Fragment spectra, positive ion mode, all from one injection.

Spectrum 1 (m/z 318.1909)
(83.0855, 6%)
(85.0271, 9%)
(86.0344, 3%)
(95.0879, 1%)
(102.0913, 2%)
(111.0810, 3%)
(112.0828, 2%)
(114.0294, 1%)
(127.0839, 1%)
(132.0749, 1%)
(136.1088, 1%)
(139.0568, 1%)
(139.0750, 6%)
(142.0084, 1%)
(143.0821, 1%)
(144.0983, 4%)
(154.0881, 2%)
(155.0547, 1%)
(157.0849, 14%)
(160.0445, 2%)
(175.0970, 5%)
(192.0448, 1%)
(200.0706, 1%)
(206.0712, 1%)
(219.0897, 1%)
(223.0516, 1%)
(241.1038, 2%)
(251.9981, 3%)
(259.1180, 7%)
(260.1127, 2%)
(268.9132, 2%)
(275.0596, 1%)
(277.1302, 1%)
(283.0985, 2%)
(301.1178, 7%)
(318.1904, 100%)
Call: Ion C15H28NO6+, likely [M+H]+ of C15H27NO6; structure open. Class: Fatty Acyls. (p = 0.89). Elutes at 158 s.
Peak assignments: 318.1904 = C15H28NO6+ (precursor); 260.1127 = C11H18NO6+ (C4H10 lost); 259.1180 = C12H19O6+ (C3H9N lost); 175.0970 = C8H15O4+ (C7H13NO2 lost); 157.0849 = C8H13O3+ (C7H15NO3 lost); 155.0547 = C4H11O6+ (C11H17N lost); 139.0750 = C8H11O2+ (C7H17NO4 lost); 111.0810 = C7H11O+; 102.0913 = C5H12NO+; 83.0855 = C6H11+

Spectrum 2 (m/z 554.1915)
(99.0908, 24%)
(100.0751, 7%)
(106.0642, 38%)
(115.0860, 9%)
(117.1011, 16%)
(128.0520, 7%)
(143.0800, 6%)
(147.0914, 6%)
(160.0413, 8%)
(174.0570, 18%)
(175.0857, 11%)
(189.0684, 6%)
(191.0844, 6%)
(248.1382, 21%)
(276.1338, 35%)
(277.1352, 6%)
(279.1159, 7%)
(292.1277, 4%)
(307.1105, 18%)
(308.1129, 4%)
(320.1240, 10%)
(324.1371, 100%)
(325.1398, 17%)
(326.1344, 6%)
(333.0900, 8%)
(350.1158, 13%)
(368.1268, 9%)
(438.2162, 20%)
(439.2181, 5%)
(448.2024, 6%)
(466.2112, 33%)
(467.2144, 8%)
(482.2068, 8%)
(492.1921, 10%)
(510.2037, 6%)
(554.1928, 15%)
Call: Ion C23H32N5O9S+, likely [M+H]+ of C23H31N5O9S; structure open. Class: Carboxylic acids and derivatives. (p = 0.81). Elutes at 164 s.
Peak assignments: 554.1928 = C23H32N5O9S+ (precursor); 510.2037 = C22H32N5O7S+ (CO2 lost); 492.1921 = C22H30N5O6S+ (CH2O3 lost); 482.2068 = C21H32N5O6S+ (C2O3 lost); 466.2112 = C21H32N5O5S+ (C2O4 lost); 438.2162 = C20H32N5O4S+ (C3O5 lost); 368.1268 = C16H22N3O5S+ (C7H10N2O4 lost); 350.1158 = C16H20N3O4S+; 326.1344 = C14H20N3O6+; 324.1371 = C15H22N3O3S+; 307.1105 = C15H19N2O3S+; 276.1338 = C14H18N3O3+; 248.1382 = C13H18N3O2+; 175.0857 = C10H11N2O+; 174.0570 = C7H12NO2S+; 147.0914 = C9H11N2+; 128.0520 = C6H10NS+; 117.1011 = C5H13N2O+; 115.0860 = C5H11N2O+; 106.0642 = C7H8N+; 100.0751 = C5H10NO+; 99.0908 = C5H11N2+
Chance of each structure for C23H31N5O9S [M+H]+: CCN(CCNC(=O)NC(C(=O)NC(C(=O)O)C1NC(C(=O)O)C(C)(C)S1)c1ccccc1)C(=O)C(=O)O, p=0.28; none of these, p=0.72

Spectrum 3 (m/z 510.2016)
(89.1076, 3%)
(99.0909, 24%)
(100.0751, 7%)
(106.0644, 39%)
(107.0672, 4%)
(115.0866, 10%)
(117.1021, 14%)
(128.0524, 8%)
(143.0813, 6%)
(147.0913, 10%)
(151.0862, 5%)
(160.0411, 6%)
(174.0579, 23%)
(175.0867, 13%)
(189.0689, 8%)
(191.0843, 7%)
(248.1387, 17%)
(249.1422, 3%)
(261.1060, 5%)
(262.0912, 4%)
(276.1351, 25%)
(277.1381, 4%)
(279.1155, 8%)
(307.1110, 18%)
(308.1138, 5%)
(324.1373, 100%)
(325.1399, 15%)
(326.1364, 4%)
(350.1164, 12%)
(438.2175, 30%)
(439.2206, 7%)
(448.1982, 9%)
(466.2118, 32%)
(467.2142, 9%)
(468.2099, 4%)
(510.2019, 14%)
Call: Tentative composition C22H32N5O7S+. (p = 0.56). Elutes at 165 s.
Peak assignments: 510.2019 = C22H32N5O7S+ (precursor); 466.2118 = C21H32N5O5S+ (CO2 lost); 438.2175 = C20H32N5O4S+ (C2O3 lost); 350.1164 = C16H20N3O4S+ (C6H12N2O3 lost); 324.1373 = C15H22N3O3S+ (C7H10N2O4 lost); 307.1110 = C15H19N2O3S+; 248.1387 = C13H18N3O2+; 175.0867 = C10H11N2O+; 174.0579 = C7H12NO2S+; 151.0862 = C8H11N2O+; 147.0913 = C9H11N2+; 143.0813 = C6H11N2O2+; 128.0524 = C6H10NS+; 117.1021 = C5H13N2O+; 115.0866 = C5H11N2O+; 106.0644 = C7H8N+; 100.0751 = C5H10NO+; 99.0909 = C5H11N2+

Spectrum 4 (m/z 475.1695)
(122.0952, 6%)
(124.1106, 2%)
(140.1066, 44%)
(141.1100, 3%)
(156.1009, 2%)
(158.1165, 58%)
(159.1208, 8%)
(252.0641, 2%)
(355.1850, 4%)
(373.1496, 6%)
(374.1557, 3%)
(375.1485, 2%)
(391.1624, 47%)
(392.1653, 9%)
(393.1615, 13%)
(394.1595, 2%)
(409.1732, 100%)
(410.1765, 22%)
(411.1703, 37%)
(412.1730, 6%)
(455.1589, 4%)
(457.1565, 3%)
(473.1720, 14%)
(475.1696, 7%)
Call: Ranked ion formulas (unconfirmed): C27H27N2O4S+ 0.12. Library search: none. Elutes at 164 s.

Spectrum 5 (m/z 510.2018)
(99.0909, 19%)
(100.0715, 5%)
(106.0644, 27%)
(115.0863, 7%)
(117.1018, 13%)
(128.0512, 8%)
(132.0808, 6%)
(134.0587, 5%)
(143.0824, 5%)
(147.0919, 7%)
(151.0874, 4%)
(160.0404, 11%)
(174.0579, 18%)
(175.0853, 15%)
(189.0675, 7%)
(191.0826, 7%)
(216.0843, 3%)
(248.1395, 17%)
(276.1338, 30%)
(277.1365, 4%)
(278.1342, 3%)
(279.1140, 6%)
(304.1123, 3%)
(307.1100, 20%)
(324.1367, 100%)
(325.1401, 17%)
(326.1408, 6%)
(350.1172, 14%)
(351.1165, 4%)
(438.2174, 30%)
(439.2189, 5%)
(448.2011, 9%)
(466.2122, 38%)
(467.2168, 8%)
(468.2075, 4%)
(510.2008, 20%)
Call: Tentative composition C22H32N5O7S+. (p = 0.56). Elutes at 163 s.
Peak assignments: 510.2008 = C22H32N5O7S+ (precursor); 466.2122 = C21H32N5O5S+ (CO2 lost); 448.2011 = C21H30N5O4S+ (CH2O3 lost); 438.2174 = C20H32N5O4S+ (C2O3 lost); 350.1172 = C16H20N3O4S+ (C6H12N2O3 lost); 324.1367 = C15H22N3O3S+ (C7H10N2O4 lost); 307.1100 = C15H19N2O3S+; 276.1338 = C14H18N3O3+; 248.1395 = C13H18N3O2+; 175.0853 = C10H11N2O+; 174.0579 = C7H12NO2S+; 147.0919 = C9H11N2+; 132.0808 = C9H10N+; 117.1018 = C5H13N2O+; 115.0863 = C5H11N2O+; 106.0644 = C7H8N+; 99.0909 = C5H11N2+

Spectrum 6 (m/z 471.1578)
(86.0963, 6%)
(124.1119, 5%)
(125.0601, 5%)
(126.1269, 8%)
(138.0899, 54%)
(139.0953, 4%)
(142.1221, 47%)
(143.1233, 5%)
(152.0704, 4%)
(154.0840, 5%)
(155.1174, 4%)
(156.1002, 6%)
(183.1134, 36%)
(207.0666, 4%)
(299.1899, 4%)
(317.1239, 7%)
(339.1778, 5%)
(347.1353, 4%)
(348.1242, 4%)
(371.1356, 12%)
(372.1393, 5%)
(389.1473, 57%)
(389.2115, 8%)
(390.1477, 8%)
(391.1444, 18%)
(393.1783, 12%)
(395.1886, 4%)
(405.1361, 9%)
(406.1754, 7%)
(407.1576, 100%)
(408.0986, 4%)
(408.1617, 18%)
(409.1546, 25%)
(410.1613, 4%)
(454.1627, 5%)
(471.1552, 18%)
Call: Fragments with one fitting formula: 126.1269 C8H16N+, 125.0601 C7H9O2+, 124.1119 C8H14N+, 86.0963 C5H12N+. No confident formula. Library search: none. Elutes at 152 s.

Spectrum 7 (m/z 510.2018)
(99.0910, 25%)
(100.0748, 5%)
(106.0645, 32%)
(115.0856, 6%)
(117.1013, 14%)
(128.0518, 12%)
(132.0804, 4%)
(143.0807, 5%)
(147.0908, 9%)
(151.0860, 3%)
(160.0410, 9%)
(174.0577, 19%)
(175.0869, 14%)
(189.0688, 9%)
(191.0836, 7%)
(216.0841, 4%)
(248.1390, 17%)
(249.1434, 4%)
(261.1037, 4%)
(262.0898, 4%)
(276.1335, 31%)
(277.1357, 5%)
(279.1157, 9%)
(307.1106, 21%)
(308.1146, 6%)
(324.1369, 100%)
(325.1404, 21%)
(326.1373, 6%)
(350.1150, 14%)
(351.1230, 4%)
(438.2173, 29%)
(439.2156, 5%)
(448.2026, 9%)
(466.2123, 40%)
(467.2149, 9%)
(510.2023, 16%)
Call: Tentative composition C22H32N5O7S+. (p = 0.56). Elutes at 164 s.
Peak assignments: 510.2023 = C22H32N5O7S+ (precursor); 466.2123 = C21H32N5O5S+ (CO2 lost); 448.2026 = C21H30N5O4S+ (CH2O3 lost); 439.2156 = C20H31N4O7+ (C2HNS lost); 438.2173 = C20H32N5O4S+ (C2O3 lost); 324.1369 = C15H22N3O3S+ (C7H10N2O4 lost); 307.1106 = C15H19N2O3S+; 276.1335 = C14H18N3O3+; 248.1390 = C13H18N3O2+; 216.0841 = C13H14NS+; 191.0836 = C7H15N2O2S+; 175.0869 = C10H11N2O+; 174.0577 = C7H12NO2S+; 147.0908 = C9H11N2+; 143.0807 = C6H11N2O2+; 132.0804 = C9H10N+; 128.0518 = C6H10NS+; 117.1013 = C5H13N2O+; 115.0856 = C5H11N2O+; 106.0645 = C7H8N+; 100.0748 = C5H10NO+; 99.0910 = C5H11N2+

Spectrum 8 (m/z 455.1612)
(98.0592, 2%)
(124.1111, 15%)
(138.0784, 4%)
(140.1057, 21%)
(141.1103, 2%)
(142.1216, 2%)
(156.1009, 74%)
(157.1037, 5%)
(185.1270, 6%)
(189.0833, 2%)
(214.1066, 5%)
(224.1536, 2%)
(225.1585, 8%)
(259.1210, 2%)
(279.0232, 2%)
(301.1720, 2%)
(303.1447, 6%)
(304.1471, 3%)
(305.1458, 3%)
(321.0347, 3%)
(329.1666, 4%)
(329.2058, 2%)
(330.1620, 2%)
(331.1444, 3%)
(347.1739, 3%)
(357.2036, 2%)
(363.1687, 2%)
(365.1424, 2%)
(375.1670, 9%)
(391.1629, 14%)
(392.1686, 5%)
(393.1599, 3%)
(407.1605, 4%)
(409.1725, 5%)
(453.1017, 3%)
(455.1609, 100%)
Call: Fragments with one fitting formula: 124.1111 C8H14N+. Ranked ion formulas (unconfirmed): C17H32N2O8PS+ 0.09. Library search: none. Elutes at 160 s.

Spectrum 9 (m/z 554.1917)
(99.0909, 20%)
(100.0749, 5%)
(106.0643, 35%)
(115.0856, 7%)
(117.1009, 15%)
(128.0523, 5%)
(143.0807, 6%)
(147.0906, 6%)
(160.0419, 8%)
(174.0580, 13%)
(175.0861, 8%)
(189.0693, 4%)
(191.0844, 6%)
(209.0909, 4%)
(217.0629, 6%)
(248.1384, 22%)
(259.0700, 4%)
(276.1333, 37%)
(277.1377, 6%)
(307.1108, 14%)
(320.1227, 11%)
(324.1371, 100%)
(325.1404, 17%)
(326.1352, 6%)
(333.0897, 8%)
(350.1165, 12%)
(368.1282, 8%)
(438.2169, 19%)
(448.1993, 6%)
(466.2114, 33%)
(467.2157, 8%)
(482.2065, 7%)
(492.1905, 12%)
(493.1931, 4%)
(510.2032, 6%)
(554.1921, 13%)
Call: Ion C23H32N5O9S+, likely [M+H]+ of C23H31N5O9S; structure open. Class: Carboxylic acids and derivatives. (p = 0.81). Elutes at 165 s.
Peak assignments: 554.1921 = C23H32N5O9S+ (precursor); 510.2032 = C22H32N5O7S+ (CO2 lost); 492.1905 = C22H30N5O6S+ (CH2O3 lost); 482.2065 = C21H32N5O6S+ (C2O3 lost); 466.2114 = C21H32N5O5S+ (C2O4 lost); 448.1993 = C21H30N5O4S+ (C2H2O5 lost); 438.2169 = C20H32N5O4S+ (C3O5 lost); 333.0897 = C16H17N2O4S+; 324.1371 = C15H22N3O3S+; 307.1108 = C15H19N2O3S+; 276.1333 = C14H18N3O3+; 248.1384 = C13H18N3O2+; 217.0629 = C8H13N2O3S+; 209.0909 = C10H13N2O3+; 175.0861 = C10H11N2O+; 174.0580 = C7H12NO2S+; 160.0419 = C6H10NO2S+; 147.0906 = C9H11N2+; 143.0807 = C6H11N2O2+; 128.0523 = C6H10NS+; 115.0856 = C5H11N2O+; 106.0643 = C7H8N+; 100.0749 = C5H10NO+; 99.0909 = C5H11N2+
Chance of each structure for C23H31N5O9S [M+H]+: CCN(CCNC(=O)NC(C(=O)NC(C(=O)O)C1NC(C(=O)O)C(C)(C)S1)c1ccccc1)C(=O)C(=O)O, p=0.28; none of these, p=0.72

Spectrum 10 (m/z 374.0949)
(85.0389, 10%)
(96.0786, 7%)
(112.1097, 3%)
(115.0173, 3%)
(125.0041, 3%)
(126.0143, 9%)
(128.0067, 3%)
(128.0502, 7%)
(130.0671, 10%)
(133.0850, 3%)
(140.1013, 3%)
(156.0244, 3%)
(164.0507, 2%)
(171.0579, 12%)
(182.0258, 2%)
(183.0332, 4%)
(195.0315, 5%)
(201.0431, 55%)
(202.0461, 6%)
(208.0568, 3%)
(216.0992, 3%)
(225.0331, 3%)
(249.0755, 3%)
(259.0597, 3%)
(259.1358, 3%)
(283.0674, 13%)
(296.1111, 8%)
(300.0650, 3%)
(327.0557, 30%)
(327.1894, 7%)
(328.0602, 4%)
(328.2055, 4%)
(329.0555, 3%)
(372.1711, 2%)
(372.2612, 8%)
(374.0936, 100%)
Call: Fragments with one fitting formula: 128.0502 C9H6N+, 85.0389 C3H5N2O+. No confident formula. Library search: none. Elutes at 152 s.

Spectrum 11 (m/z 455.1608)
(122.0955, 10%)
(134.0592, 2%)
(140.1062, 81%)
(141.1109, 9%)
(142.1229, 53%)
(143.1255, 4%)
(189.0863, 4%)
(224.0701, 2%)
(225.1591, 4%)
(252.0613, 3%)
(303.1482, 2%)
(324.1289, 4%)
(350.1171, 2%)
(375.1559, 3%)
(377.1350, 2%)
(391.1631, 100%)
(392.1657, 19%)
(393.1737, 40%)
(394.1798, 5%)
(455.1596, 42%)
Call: Fragments with one fitting formula: 142.1229 C8H16NO+, 122.0955 C8H12N+. No confident formula. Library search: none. Elutes at 156 s.

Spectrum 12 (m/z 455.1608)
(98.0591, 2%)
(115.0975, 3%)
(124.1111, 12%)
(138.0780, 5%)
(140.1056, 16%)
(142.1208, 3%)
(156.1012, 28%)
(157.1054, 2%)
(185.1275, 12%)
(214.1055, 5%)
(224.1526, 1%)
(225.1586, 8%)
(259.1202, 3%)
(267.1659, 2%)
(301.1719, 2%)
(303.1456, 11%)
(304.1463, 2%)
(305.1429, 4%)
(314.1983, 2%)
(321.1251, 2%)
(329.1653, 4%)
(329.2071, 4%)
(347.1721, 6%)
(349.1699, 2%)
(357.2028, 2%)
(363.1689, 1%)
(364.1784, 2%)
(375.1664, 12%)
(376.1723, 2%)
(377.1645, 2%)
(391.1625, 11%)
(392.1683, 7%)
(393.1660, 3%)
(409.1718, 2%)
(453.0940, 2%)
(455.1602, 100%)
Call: Fragments with one fitting formula: 124.1111 C8H14N+. No confident formula. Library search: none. Elutes at 161 s.

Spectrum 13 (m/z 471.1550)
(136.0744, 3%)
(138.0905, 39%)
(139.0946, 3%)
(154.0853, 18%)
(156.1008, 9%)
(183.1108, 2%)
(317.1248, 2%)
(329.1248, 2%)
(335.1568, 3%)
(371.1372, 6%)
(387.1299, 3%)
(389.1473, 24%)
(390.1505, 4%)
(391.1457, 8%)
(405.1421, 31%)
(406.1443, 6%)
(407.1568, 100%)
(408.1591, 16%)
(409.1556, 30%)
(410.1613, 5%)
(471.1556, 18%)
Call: Ranked ion formulas (unconfirmed): C27H23N2O6+ 0.12. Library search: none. Elutes at 158 s.

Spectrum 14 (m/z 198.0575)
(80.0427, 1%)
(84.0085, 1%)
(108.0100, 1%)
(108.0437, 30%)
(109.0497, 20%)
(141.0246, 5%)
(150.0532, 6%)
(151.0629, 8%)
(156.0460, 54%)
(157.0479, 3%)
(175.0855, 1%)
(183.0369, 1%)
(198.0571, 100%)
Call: Tentative composition C9H12NO2S+. A better scan would help confirm this. Elutes at 159 s.

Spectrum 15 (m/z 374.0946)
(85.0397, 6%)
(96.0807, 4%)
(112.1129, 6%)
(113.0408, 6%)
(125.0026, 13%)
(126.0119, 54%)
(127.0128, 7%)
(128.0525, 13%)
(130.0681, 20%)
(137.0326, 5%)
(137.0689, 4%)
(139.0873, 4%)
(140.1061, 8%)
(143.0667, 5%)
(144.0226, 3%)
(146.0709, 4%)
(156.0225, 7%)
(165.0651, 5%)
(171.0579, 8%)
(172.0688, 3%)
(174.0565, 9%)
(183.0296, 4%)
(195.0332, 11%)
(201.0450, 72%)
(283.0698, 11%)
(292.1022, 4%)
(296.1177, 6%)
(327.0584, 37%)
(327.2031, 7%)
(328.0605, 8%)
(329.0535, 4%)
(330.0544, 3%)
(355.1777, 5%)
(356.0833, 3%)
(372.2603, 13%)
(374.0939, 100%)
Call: Fragments with one fitting formula: 139.0873 C7H11N2O+, 96.0807 C6H10N+, 85.0397 C3H5N2O+. No confident formula. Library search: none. Elutes at 153 s.

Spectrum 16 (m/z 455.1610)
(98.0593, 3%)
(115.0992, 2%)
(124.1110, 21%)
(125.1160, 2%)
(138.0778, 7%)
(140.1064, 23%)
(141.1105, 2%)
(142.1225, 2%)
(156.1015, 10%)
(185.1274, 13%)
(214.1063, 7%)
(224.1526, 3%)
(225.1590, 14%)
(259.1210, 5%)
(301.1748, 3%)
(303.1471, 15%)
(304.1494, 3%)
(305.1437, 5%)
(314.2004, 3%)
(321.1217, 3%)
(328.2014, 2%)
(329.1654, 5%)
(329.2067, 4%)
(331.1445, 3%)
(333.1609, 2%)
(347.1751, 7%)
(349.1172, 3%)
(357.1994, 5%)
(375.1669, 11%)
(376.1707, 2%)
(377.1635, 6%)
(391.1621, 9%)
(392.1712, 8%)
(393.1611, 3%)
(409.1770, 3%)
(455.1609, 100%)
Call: Ranked ion formulas (unconfirmed): C17H32N2O8PS+ 0.11. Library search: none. Elutes at 162 s.

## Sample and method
Species: Homo sapiens
Acquired on: maXis
Study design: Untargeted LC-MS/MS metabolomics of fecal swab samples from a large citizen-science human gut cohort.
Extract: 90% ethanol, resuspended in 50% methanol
Clinical group: unhealthy (not otherwise specified)
Material: feces
Data set: AmericanGut3K dataset
MassIVE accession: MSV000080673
